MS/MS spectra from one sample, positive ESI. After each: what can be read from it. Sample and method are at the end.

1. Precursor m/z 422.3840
78.9824=1 / 83.0863=2 / 85.1018=11 C6H13+ / 87.0449=3 / 89.0604=100
95.0858=2 / 97.1016=1 / 107.0710=8 C4H11O3+ / 133.0862=46 / 151.0964=8 C6H15O4+
177.1126=10 / 188.8929=1 / 195.1230=70 C8H19O5+ / 405.3591=8 C23H49O5+ loss of NH3 / 422.3781=6
ID: Tentatively 2-[2-[2-(2-pentadecoxyethoxy)ethoxy]ethoxy]ethanol, CCCCCCCCCCCCCCCOCCOCCOCCOCCO or a related isomer (C23H48O5, [M+NH4]+). Class: Organooxygen compounds. (p = 0.52). Retention time: 691 s.
Structure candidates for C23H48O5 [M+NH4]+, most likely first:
  52% 2-[2-[2-(2-pentadecoxyethoxy)ethoxy]ethoxy]ethanol, CCCCCCCCCCCCCCCOCCOCCOCCOCCO
  48% none of these

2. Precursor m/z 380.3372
83.0861=1 / 85.1019=14 C6H13+ / 87.0447=2 / 89.0604=100 / 97.1018=3
99.1173=1 / 107.0708=7 C4H11O3+ / 111.1174=2 / 117.0916=1 / 133.0862=45
151.0967=7 C6H15O4+ / 177.1124=12 / 195.1230=39 C8H19O5+ / 213.2216=1 / 257.2479=4
319.2816=1 / 363.3108=46 C20H43O5+ loss of NH3
ID: [M+NH4]+ of C20H42O5; probably 3,6,9,12-Tetraoxatetracosan-1-ol, CCCCCCCCCCCCOCCOCCOCCOCCO or a near isomer. Class: Organooxygen compounds. (p = 0.83). Retention time: 683 s.
Structure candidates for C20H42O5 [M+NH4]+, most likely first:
  83% 3,6,9,12-Tetraoxatetracosan-1-ol, CCCCCCCCCCCCOCCOCCOCCOCCO
  6% 2-[2-[2-[2-(3-methylundecoxy)ethoxy]ethoxy]ethoxy]ethanol, CCCCCCCCC(C)CCOCCOCCOCCOCCO
  11% none of these

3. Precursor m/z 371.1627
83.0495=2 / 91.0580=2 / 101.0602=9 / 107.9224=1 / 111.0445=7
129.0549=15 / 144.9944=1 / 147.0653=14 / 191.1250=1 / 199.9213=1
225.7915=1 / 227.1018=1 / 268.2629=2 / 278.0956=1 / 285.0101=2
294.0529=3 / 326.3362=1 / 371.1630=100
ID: Reads as siloxane background ion. A better scan would help confirm this. (p = 0.93). Retention time: 711 s.

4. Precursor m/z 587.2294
85.0767=5 C4H9N2+ / 128.0823=2 C5H10N3O+ / 128.1186=4 C6H14N3+ / 440.1996=2 C27H26N3O3+ / 455.2243=10
456.2323=2 / 481.2036=5 / 482.2101=5 C29H28N3O4+ / 483.2191=12 / 484.2259=4
485.2025=1 / 496.1907=5 / 499.2152=2 C32H27N4O2+ loss of C3H4O3 / 500.2233=3 C34H30NO3+ loss of CHN3O2 / 511.2145=19 C33H27N4O2+ loss of C2H4O3
527.2087=8 C33H27N4O3+ loss of C2H4O2 / 543.2414=9 C34H31N4O3+ loss of CO2 / 587.2296=100 C35H31N4O5+ precursor
ID: C35H31N4O5+; most likely C35H30N4O5 as [M+H]+. No structure assigned. Class: Tetrapyrroles and derivatives. (p = 0.72). Retention time: 683 s.
Structure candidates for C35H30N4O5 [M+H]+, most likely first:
  44% C=CC1=C(C)c2cc3[nH]c(c(C=CC(=O)O)c3C)c3c4nc(cc5[nH]c(cc1n2)c(C)c5C=C)C(C)=C4C(=O)C3C(=O)OC
  56% none of these

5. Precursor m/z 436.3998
83.0861=3 / 85.1018=16 C6H13+ / 89.0603=100 / 97.1018=4 C7H13+ / 107.0709=5 C4H11O3+
111.1172=2 / 133.0862=44 / 151.0965=8 C6H15O4+ / 154.1233=2 / 177.1122=9
195.1230=42 C8H19O5+ / 313.3098=3 / 356.2854=29 / 356.3272=2 / 395.1850=3
401.3358=2 / 419.3736=36 C24H51O5+ loss of NH3 / 419.4284=2
ID: [M+NH4]+ of C24H50O5; probably 2-[2-[2-(2-hexadecoxyethoxy)ethoxy]ethoxy]ethanol, CCCCCCCCCCCCCCCCOCCOCCOCCOCCO or a near isomer. Class: Organooxygen compounds. (p = 0.72). Retention time: 710 s.
Structure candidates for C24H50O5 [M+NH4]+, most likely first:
  72% 2-[2-[2-(2-hexadecoxyethoxy)ethoxy]ethoxy]ethanol, CCCCCCCCCCCCCCCCOCCOCCOCCOCCO
  28% none of these

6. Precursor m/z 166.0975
82.0658=2 / 83.0610=5 C4H7N2+ loss of C4H5NO / 84.0814=2 / 97.0766=2 / 107.0609=5 C6H7N2+ loss of C2H5NO
108.0813=2 / 109.0764=3 / 111.0921=2 / 123.0754=2 / 123.0920=6 C7H11N2+ loss of HNCO
124.0872=100 C6H10N3+ loss of C2H2O / 125.0714=8 C6H9N2O+ loss of C2H3N / 125.0824=35 / 125.1075=2 / 148.0869=3
149.0814=7 / 149.1077=4 / 166.0973=32 C8H12N3O+ precursor
ID: C8H12N3O+; most likely C8H11N3O as [M+H]+. No structure assigned. (p = 0.88). Retention time: 699 s.
Structure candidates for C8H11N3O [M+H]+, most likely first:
  9% N-(2,5-dimethylpyrimidin-4-yl)acetamide, CC(=O)Nc1nc(C)ncc1C (in silico)
  4% CC(=O)Nc1cnc(C)nc1C (in silico)
  4% CC(=O)Nc1nc(C)cnc1C (in silico)
  83% none of these

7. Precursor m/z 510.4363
83.0862=4 C6H11+ / 85.1018=17 C6H13+ / 87.0447=3 / 89.0603=100 / 97.1017=5 C7H13+
107.0708=2 / 111.1176=3 / 117.0912=3 / 133.0862=53 / 177.1123=12
195.1233=2 / 239.1492=2 / 283.1754=15 C12H27O7+ / 299.2946=5 / 343.3207=2
430.3218=9 / 449.3847=2 / 493.4102=16 C27H57O7+ loss of NH3
ID: Tentatively CCCCCCCCCCCCCCCOCCOCCOCCOCCOCCOCCO or a related isomer (C27H56O7, [M+NH4]+). Class: Organooxygen compounds. (p = 0.50). Retention time: 692 s.
Structure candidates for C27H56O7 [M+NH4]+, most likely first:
  50% CCCCCCCCCCCCCCCOCCOCCOCCOCCOCCOCCO
  50% none of these

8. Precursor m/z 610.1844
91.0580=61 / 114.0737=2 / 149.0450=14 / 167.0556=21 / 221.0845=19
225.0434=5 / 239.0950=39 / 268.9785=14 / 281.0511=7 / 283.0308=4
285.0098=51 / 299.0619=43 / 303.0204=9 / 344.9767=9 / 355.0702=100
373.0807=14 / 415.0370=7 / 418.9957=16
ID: Reads as siloxane background ion. (p = 0.95). Retention time: 690 s.

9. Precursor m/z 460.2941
83.0863=2 / 85.1018=15 C6H13+ / 89.0603=100 C4H9O2+ / 97.1017=3 / 99.1173=2
107.0707=6 C4H11O3+ / 111.1173=2 / 117.0914=1 / 133.0861=46 C6H13O3+ / 151.0967=6 C6H15O4+
177.1123=11 C8H17O4+ / 195.1229=41 C8H19O5+ / 213.2213=1 / 257.2477=5 C16H33O2+ / 319.2861=1
363.3107=91 C20H43O5+ loss of H3NO3S
ID: [M+NH4]+ of C20H42O8S; probably CCCCCCCCCCCCOCCOCCOCCOCCOS(=O)(=O)O or a near isomer. Class: Organic sulfuric acids and derivatives. (p = 0.75). Retention time: 684 s.
Structure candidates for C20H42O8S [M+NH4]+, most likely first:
  75% CCCCCCCCCCCCOCCOCCOCCOCCOS(=O)(=O)O
  25% none of these

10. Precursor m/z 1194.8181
83.0499=9 C5H7O+ / 107.0497=19 C7H7O+ hydroxybenzyl / 149.0605=10 C9H9O2+ / 163.1120=38 C11H15O+ / 203.1438=6 C14H19O+
205.1227=10 C13H17O2+ / 219.1745=100 C15H23O+ (piece *Cc1cc(C(C)(C)C)c(O)c(C(C)(C)C)c1) / 259.1690=3 / 261.1835=3 / 415.1778=10 C23H27O7+
563.2280=40 / 619.2912=21 / 675.3533=15 C40H51O9+ / 711.2799=3 / 729.2939=10 C41H45O12+
731.4199=14 C44H59O9+ / 785.3532=4 / 787.4738=4
ID: [M+NH4]+ of C73H108O12, probably Antioxidant 1010, CC(C)(C)c1cc(CCC(=O)OCC(COC(=O)CCc2cc(C(C)(C)C)c(O)c(C(C)(C)C)c2)(COC(=O)CCc2cc(C(C)(C)C)c(O)c(C(C)(C)C)c2)COC(=O)CCc2cc(C(C)(C)C)c(O)c(C(C)(C)C)c2)cc(C(C)(C)C)c1O. (p = 0.85). Retention time: 704 s.
Structure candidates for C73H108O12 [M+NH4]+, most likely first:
  85% Antioxidant 1010, CC(C)(C)c1cc(CCC(=O)OCC(COC(=O)CCc2cc(C(C)(C)C)c(O)c(C(C)(C)C)c2)(COC(=O)CCc2cc(C(C)(C)C)c(O)c(C(C)(C)C)c2)COC(=O)CCc2cc(C(C)(C)C)c(O)c(C(C)(C)C)c2)cc(C(C)(C)C)c1O
  15% none of these

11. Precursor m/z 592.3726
83.0862=2 / 85.1019=16 C6H13+ / 87.0448=3 / 89.0603=100 C4H9O2+ / 97.1018=4
99.1173=3 / 111.1175=3 / 117.0912=6 C6H13O2+ / 133.0861=60 C6H13O3+ / 177.1123=17 C8H17O4+
221.1390=3 / 239.1488=3 / 257.2473=10 / 283.1758=3 / 301.2732=6
327.2010=12 / 495.3896=43 C26H55O8+ loss of H3NO3S / 512.4165=11
ID: Tentatively CCCCCCCCCCCCOCCOCCOCCOCCOCCOCCOCCOS(=O)(=O)O or a related isomer (C26H54O11S, [M+NH4]+). Class: Organic sulfuric acids and derivatives. (p = 0.57). Retention time: 697 s.
Structure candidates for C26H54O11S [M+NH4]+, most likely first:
  57% CCCCCCCCCCCCOCCOCCOCCOCCOCCOCCOCCOS(=O)(=O)O
  43% none of these

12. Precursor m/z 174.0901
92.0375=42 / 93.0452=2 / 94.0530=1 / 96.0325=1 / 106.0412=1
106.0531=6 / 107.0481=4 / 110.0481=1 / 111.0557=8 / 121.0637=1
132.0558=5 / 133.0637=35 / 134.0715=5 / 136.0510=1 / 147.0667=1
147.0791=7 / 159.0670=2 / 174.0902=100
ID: Losses from the precursor: HCN to 147.0791. Low-mass fragments fit 134.0715 C7H8N3+, 132.0558 C7H6N3+. Retention time: 691 s.

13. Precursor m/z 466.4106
83.0862=4 / 85.1018=15 C6H13+ / 87.0447=2 / 89.0603=100 / 97.1017=5 C7H13+
99.1174=1 / 107.0707=2 / 111.1172=2 / 117.0913=2 / 133.0861=56
151.0966=4 C6H15O4+ / 177.1123=9 / 195.1228=3 / 239.1490=22 C10H23O6+ / 299.2946=4
343.3211=1 / 405.3567=1 / 449.3839=20 C25H53O6+ loss of NH3
ID: Tentatively CCCCCCCCCCCCCCCOCCOCCOCCOCCOCCO or a related isomer (C25H52O6, [M+NH4]+). Class: Organooxygen compounds. (p = 0.54). Retention time: 692 s.
Structure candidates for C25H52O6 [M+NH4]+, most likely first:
  54% CCCCCCCCCCCCCCCOCCOCCOCCOCCOCCO
  46% none of these

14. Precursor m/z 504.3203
83.0863=2 / 85.1018=16 C6H13+ / 87.0447=2 / 89.0603=100 C4H9O2+ / 97.1017=4 C7H13+
111.1173=3 / 117.0913=2 / 133.0861=59 C6H13O3+ / 151.0968=5 C6H15O4+ / 177.1123=11 C8H17O4+
195.1228=4 / 213.2213=2 / 239.1490=25 C10H23O6+ / 257.2477=8 C16H33O2+ / 301.2740=4
363.3105=2 / 407.3369=94 C22H47O6+ loss of H3NO3S / 424.3645=2
ID: [M+NH4]+ of C22H46O9S; probably C12-alkyl-5-ethoxy-sulfate, CCCCCCCCCCCCOCCOCCOCCOCCOCCOS(=O)(=O)O or a near isomer. Class: Organic sulfuric acids and derivatives. (p = 0.74). Retention time: 690 s.
Structure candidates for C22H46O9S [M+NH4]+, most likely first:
  74% C12-alkyl-5-ethoxy-sulfate, CCCCCCCCCCCCOCCOCCOCCOCCOCCOS(=O)(=O)O
  26% none of these

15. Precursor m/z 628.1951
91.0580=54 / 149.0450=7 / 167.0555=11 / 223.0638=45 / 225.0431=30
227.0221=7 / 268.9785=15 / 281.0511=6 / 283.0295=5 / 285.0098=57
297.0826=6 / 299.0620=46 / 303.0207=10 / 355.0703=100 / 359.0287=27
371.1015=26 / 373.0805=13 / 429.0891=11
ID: Reads as siloxane background ion. (p = 0.95). Retention time: 689 s.

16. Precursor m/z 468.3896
83.0864=2 / 85.1018=21 C6H13+ / 87.0447=3 / 89.0603=100 / 97.1017=6 C7H13+
107.0709=2 / 109.1017=2 / 117.0914=3 / 133.0861=45 / 169.1969=2
177.1127=15 / 221.1381=3 / 239.1494=2 / 257.2485=7 C16H33O2+ / 283.1759=7 C12H27O7+
301.2748=3 / 407.3314=2 / 451.3629=15 C24H51O7+ loss of NH3
ID: C24H54NO7+; most likely C24H50O7 as [M+NH4]+. No structure assigned. Class: Organooxygen compounds. (p = 0.81). Retention time: 698 s.
Structure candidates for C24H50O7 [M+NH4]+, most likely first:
  38% Hexaethylene glycol monododecyl ether, CCCCCCCCCCCCOCCOCCOCCOCCOCCOCCO
  5% CCCCCCCCCCC(C)OCCOCCOCCOCCOCCOCCO (in silico)
  57% none of these

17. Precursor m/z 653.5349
79.0550=17 C6H7+ / 81.0706=58 C6H9+ / 83.0862=15 C6H11+ / 93.0705=27 C7H9+ / 95.0861=53 C7H11+
97.1017=13 C7H13+ / 105.0704=11 C8H9+ / 107.0859=17 C8H11+ / 109.1016=25 C8H13+ / 121.1015=20 C9H13+
123.1171=15 C9H15+ / 133.1013=13 C10H13+ / 135.1171=16 C10H15+ / 149.1328=12 C11H17+ / 337.2737=48 C21H37O3+
339.2901=11 C21H39O3+ / 599.5041=100 C39H67O4+ loss of 3 H2O / 617.5149=39 C39H69O5+ loss of 2 H2O
ID: Tentative composition C39H73O7+. Retention time: 711 s.

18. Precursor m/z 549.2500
81.0709=1 C6H9+ / 83.0860=1 C6H11+ / 95.0859=2 C7H11+ / 97.9309=1 / 127.9498=1
385.2970=1 / 421.2401=3 / 448.2265=5 / 462.2417=2 / 477.2663=34 C31H33N4O+ loss of C2O3
490.2372=2 / 493.2215=2 / 503.2454=12 C32H31N4O2+ loss of CH2O2 / 504.2529=3 / 505.2609=16 C32H33N4O2+ loss of CO2
521.2567=4 C32H33N4O3+ loss of CO / 531.2390=4 C33H31N4O3+ loss of H2O / 549.2502=100 C33H33N4O4+ precursor
ID: Tentatively C=Cc1c(C)c2cc3nc4c5c6nc(cc7[nH]c(cc1[nH]2)c(C)c7CC)C(C)=C6C(=O)OC5(O)C(=O)CCC4C3C or a related isomer (C33H32N4O4, [M+H]+). Class: Tetrapyrroles and derivatives. (p = 0.51). Retention time: 683 s.
Structure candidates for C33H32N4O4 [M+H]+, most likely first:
  35% C=Cc1c(C)c2cc3nc4c5c6nc(cc7[nH]c(cc1[nH]2)c(C)c7CC)C(C)=C6C(=O)OC5(O)C(=O)CCC4C3C
  4% C=CC1=C(C)c2cc3[nH]c(c4c5[nH]c(cc6nc(cc1n2)C(C)=C6CC)c(C)c5C(=O)OC4=O)C(CCC=O)C3C (in silico)
  61% none of these

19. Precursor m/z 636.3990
83.0862=4 / 85.1019=16 C6H13+ / 87.0448=5 C4H7O2+ / 89.0603=100 C4H9O2+ / 97.1020=4
117.0917=6 C6H13O2+ / 133.0862=51 C6H13O3+ / 177.1123=17 C8H17O4+ / 221.1380=3 / 233.1749=3
257.2473=11 / 283.1754=3 / 301.2737=4 / 371.2285=8 C16H35O9+ / 539.4169=40 C28H59O9+ loss of H3NO3S
556.4441=19 / 558.6083=3 / 628.0737=3
ID: [M+NH4]+ of C28H58O12S; probably CCCCCCCCCCCCOCCOCCOCCOCCOCCOCCOCCOCCOS(=O)(=O)O or a near isomer. Class: Organic sulfuric acids and derivatives. (p = 0.72). Retention time: 702 s.
Structure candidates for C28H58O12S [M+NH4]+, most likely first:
  72% CCCCCCCCCCCCOCCOCCOCCOCCOCCOCCOCCOCCOS(=O)(=O)O
  28% none of these

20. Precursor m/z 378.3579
85.1018=11 C6H13+ / 87.0445=3 / 89.0603=73 / 107.0708=4 C4H11O3+ / 133.0861=15
149.0235=6 / 150.0267=3 / 151.0966=100 C6H15O4+ / 175.0964=1 / 290.2191=2
361.3301=2
ID: Tentatively 2-[2-(2-pentadecoxyethoxy)ethoxy]ethanol, CCCCCCCCCCCCCCCOCCOCCOCCO or a related isomer (C21H44O4, [M+NH4]+). Class: Organooxygen compounds. (p = 0.65). Retention time: 690 s.
Structure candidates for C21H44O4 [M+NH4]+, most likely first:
  65% 2-[2-(2-pentadecoxyethoxy)ethoxy]ethanol, CCCCCCCCCCCCCCCOCCOCCOCCO
  35% none of these

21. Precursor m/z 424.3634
83.0863=1 / 85.1019=17 C6H13+ / 87.0447=2 / 89.0604=100 / 97.1019=3
99.1174=2 / 107.0710=2 / 111.1173=2 / 117.0915=2 / 133.0862=47
151.0970=4 / 177.1123=9 / 195.1223=3 / 213.2220=1 / 239.1492=16 C10H23O6+
257.2479=5 / 363.3121=1 / 407.3372=21 C22H47O6+ loss of NH3
ID: [M+NH4]+ of C22H46O6; probably Laureth-5, CCCCCCCCCCCCOCCOCCOCCOCCOCCO or a near isomer. Class: Organooxygen compounds. (p = 0.82). Retention time: 689 s.
Structure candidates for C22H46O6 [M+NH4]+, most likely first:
  82% Laureth-5, CCCCCCCCCCCCOCCOCCOCCOCCOCCO
  18% none of these

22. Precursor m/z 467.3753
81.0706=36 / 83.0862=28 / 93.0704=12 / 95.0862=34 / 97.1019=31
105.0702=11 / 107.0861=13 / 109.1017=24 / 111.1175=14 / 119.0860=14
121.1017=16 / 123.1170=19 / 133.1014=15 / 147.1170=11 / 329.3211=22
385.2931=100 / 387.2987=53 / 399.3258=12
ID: Low-mass fragments fit 147.1170 C11H15+, 133.1014 C10H13+, 123.1170 C9H15+, 121.1017 C9H13+, 119.0860 C9H11+, 111.1175 C8H15+, 109.1017 C8H13+, 107.0861 C8H11+, 105.0702 C8H9+, 97.1019 C7H13+, 95.0862 C7H11+, 93.0704 C7H9+, 83.0862 C6H11+, 81.0706 C6H9+. Retention time: 685 s.

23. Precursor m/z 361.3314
83.0863=3 / 85.1019=17 C6H13+ / 89.0603=100 / 97.1018=2 / 107.0708=4 C4H11O3+
111.1175=1 / 130.0867=1 / 133.0862=18 / 151.0967=30 C6H15O4+ / 207.1173=1
221.1337=1 / 235.1110=1 / 269.3030=1 / 346.0559=1
ID: [M+H]+ of C21H44O4; probably 2-[2-(2-pentadecoxyethoxy)ethoxy]ethanol, CCCCCCCCCCCCCCCOCCOCCOCCO or a near isomer. Class: Organooxygen compounds. (p = 0.74). Retention time: 693 s.
Structure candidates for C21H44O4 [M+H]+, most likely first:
  74% 2-[2-(2-pentadecoxyethoxy)ethoxy]ethanol, CCCCCCCCCCCCCCCOCCOCCOCCO
  26% none of these

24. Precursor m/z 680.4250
83.0863=2 / 85.1018=16 C6H13+ / 87.0447=6 C4H7O2+ / 89.0603=100 C4H9O2+ / 97.1020=4
99.1176=3 / 111.1172=3 / 117.0913=7 C6H13O2+ / 131.0705=4 / 133.0862=52 C6H13O3+
161.1175=2 / 177.1123=17 C8H17O4+ / 221.1389=5 C10H21O5+ / 257.2473=11 / 301.2743=6 C18H37O3+
415.2535=5 / 583.4413=25 / 600.4698=18
ID: Tentatively CCCCCCCCCCCCOCCOCCOCCOCCOCCOCCOCCOCCOCCOS(=O)(=O)O or a related isomer (C30H62O13S, [M+NH4]+). Class: Organic sulfuric acids and derivatives. (p = 0.59). Retention time: 701 s.
Structure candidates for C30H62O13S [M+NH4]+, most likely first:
  59% CCCCCCCCCCCCOCCOCCOCCOCCOCCOCCOCCOCCOCCOS(=O)(=O)O
  41% none of these

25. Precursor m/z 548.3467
83.0863=2 / 85.1018=16 C6H13+ / 87.0447=2 / 89.0603=100 C4H9O2+ / 97.1018=4 C7H13+
99.1174=2 / 111.1171=3 / 117.0914=3 / 133.0861=49 C6H13O3+ / 177.1123=16 C8H17O4+
195.1227=3 / 213.2216=2 / 239.1492=2 / 257.2476=10 C16H33O2+ / 283.1752=16 C12H27O7+
301.2734=5 / 451.3632=58 C24H51O7+ loss of H3NO3S / 468.3898=6
ID: Tentatively CCCCCCCCCCCCOCCOCCOCCOCCOCCOCCOS(=O)(=O)O or a related isomer (C24H50O10S, [M+NH4]+). Class: Organic sulfuric acids and derivatives. (p = 0.70). Retention time: 693 s.
Structure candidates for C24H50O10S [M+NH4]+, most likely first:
  70% CCCCCCCCCCCCOCCOCCOCCOCCOCCOCCOS(=O)(=O)O
  30% none of these

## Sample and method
Source given for the study: environmental samples
Mass spectrometer: Q Exactive
Preparation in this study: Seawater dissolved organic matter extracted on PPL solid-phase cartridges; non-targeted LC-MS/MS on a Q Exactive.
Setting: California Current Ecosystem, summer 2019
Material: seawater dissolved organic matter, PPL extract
Extract: PPL solid-phase extraction
Dataset: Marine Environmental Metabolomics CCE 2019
